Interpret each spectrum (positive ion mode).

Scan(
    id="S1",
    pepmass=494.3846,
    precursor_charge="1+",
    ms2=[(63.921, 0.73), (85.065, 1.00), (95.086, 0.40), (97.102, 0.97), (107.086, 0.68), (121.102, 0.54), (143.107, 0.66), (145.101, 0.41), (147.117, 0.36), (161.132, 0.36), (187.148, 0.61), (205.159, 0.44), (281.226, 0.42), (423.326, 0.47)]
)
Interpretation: Fragments with one fitting formula: 143.107 C8H15O2+, 107.086 C8H11+, 97.102 C7H13+, 95.086 C7H11+, 85.065 C5H9O+. No confident formula. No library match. Retention 286 s.

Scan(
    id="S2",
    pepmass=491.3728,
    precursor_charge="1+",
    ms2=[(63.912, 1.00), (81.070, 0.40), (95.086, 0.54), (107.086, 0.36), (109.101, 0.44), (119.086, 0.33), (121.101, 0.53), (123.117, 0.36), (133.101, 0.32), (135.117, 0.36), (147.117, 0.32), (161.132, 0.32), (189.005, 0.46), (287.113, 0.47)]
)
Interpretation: Fragments with one fitting formula: 119.086 C9H11+, 109.101 C8H13+, 107.086 C8H11+, 95.086 C7H11+, 81.070 C6H9+. No confident formula. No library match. Retention 271 s.

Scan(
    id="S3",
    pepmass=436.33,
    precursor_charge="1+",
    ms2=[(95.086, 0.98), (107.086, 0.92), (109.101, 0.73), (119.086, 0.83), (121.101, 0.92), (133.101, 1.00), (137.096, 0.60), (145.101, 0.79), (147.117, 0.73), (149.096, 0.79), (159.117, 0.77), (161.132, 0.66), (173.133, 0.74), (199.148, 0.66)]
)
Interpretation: Fragments with one fitting formula: 149.096 C10H13O+, 137.096 C9H13O+, 119.086 C9H11+, 109.101 C8H13+, 107.086 C8H11+, 95.086 C7H11+. No confident formula. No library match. Retention 279 s.

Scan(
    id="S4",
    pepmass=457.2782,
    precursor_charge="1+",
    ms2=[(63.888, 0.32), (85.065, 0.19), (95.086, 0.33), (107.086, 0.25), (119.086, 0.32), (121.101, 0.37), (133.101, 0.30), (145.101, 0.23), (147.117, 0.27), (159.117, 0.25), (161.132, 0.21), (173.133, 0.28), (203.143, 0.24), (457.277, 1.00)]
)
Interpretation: Fragments with one fitting formula: 119.086 C9H11+, 107.086 C8H11+, 95.086 C7H11+, 85.065 C5H9O+. No confident formula. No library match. Retention 272 s.

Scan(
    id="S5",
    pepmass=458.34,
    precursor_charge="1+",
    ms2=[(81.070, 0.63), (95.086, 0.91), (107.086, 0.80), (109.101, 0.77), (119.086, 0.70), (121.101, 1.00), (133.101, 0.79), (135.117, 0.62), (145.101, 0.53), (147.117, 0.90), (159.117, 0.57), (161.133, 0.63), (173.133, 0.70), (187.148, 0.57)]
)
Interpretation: Fragments with one fitting formula: 119.086 C9H11+, 109.101 C8H13+, 107.086 C8H11+, 95.086 C7H11+, 81.070 C6H9+. No confident formula. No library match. Retention 275 s.

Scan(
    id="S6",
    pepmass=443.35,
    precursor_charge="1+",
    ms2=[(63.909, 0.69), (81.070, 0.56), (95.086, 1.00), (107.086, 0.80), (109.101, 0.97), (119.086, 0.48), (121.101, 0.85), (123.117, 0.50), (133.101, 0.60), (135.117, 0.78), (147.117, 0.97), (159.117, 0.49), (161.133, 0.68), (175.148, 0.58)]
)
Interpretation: Fragments with one fitting formula: 119.086 C9H11+, 109.101 C8H13+, 107.086 C8H11+, 95.086 C7H11+, 81.070 C6H9+. No confident formula. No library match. Retention 275 s.

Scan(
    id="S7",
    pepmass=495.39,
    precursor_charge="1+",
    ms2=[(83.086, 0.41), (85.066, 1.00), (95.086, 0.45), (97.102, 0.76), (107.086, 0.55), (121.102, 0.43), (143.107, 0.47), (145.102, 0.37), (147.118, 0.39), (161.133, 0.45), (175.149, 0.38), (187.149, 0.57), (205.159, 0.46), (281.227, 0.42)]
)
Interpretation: Fragments with one fitting formula: 143.107 C8H15O2+, 107.086 C8H11+, 97.102 C7H13+, 95.086 C7H11+, 85.066 C5H9O+, 83.086 C6H11+. No confident formula. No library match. Retention 287 s.

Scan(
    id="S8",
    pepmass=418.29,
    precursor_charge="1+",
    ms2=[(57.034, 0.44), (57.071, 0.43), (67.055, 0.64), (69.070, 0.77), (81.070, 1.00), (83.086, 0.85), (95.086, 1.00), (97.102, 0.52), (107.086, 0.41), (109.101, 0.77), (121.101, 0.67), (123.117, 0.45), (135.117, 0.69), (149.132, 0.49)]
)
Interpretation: Fragments with one fitting formula: 109.101 C8H13+, 107.086 C8H11+, 97.102 C7H13+, 95.086 C7H11+, 83.086 C6H11+, 81.070 C6H9+, 69.070 C5H9+, 67.055 C5H7+, 57.071 C4H9+, 57.034 C3H5O+. No confident formula. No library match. Retention 270 s.

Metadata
Organism: Euphorbiaceae
Mass spectrometer: Q-Exactive Plus
Study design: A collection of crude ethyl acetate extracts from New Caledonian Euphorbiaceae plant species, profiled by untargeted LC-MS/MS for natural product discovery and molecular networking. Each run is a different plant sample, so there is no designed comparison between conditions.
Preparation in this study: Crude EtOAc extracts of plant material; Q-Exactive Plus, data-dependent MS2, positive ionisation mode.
Extract: ethyl acetate
Material: plant crude extract
Setting: New Caledonia
Method: Q-Exactive Plus, ddMS2, positive mode
Title: New Caledonian Euphorbiaceae part1
Accession: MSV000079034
